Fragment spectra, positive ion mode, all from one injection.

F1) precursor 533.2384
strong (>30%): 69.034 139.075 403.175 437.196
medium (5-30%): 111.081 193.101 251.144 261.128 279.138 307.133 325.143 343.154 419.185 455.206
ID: Ion C28H37O10+, likely [M+H]+ of C28H36O10; structure open. CE 27.5.
Possible structures for C28H36O10 [M+H]+ (probability): 0.16 Nomilinic acid, CC(=O)OC(CC(=O)O)C1(C)C(C(C)(C)O)CC(=O)C2(C)C1CCC1(C)C(c3ccoc3)OC(=O)C3OC312; 0.84 other
Fragment ions: m/z 455.206 C26H31O7+ (C2H6O3 lost); m/z 437.196 C26H29O6+ (C2H8O4 lost); m/z 419.185 C26H27O5+; m/z 403.175 C22H27O7+; m/z 343.154 C20H23O5+; m/z 325.143 C20H21O4+; m/z 307.133 C20H19O3+; m/z 279.138 C19H19O2+; m/z 261.128 C19H17O+; m/z 251.144 C18H19O+; m/z 193.101 C15H13+; m/z 139.075 C8H11O2+; m/z 111.081 C7H11O+; m/z 69.034 C4H5O+

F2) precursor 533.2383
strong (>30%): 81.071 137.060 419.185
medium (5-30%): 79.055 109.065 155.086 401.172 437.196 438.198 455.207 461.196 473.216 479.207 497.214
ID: Ion C28H37O10+, likely [M+H]+ of C28H36O10; structure open. CE 27.5.
Possible structures for C28H36O10 [M+H]+ (probability): 0.14 Wuweizidilactone H, CC1=CC2(CC(C)C3CC4OC45C4C(O)CC6C(C)(C)OC7CC(=O)OC76CC4(O)CC(O)C35O2)OC1=O; 0.86 other
Fragment ions: m/z 479.207 C28H31O7+ (3 H2O lost); m/z 473.216 C26H33O8+ (C2H4O2 lost); m/z 461.196 C28H29O6+ (H8O4 lost); m/z 455.207 C26H31O7+ (C2H6O3 lost); m/z 437.196 C26H29O6+ (C2H8O4 lost); m/z 419.185 C26H27O5+; m/z 155.086 C12H11+; m/z 137.060 C8H9O2+; m/z 109.065 C7H9O+; m/z 81.071 C6H9+; m/z 79.055 C6H7+

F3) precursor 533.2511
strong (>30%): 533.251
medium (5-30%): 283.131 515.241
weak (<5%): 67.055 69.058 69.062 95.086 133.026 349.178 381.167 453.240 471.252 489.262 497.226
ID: Tentative composition C30H38NaO7+. CE 27.5.
Fragment ions: m/z 533.251 precursor; m/z 515.241 C30H36NaO6+ (H2O lost); m/z 489.262 C29H38NaO5+ (CO2 lost); m/z 471.252 C29H36NaO4+ (CH2O3 lost); m/z 453.240 C29H34NaO3+ (CH4O4 lost); m/z 381.167 C21H26NaO5+; m/z 349.178 C21H26NaO3+; m/z 283.131 C16H20NaO3+; m/z 133.026 C6H6NaO2+; m/z 95.086 C7H11+; m/z 67.055 C5H7+

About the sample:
Source given for the study: Schisandra chinensis
MS platform: Q Exactive
Project: Reference metabolome of Schisandra chinensis, several tissues, redundant spectra removed
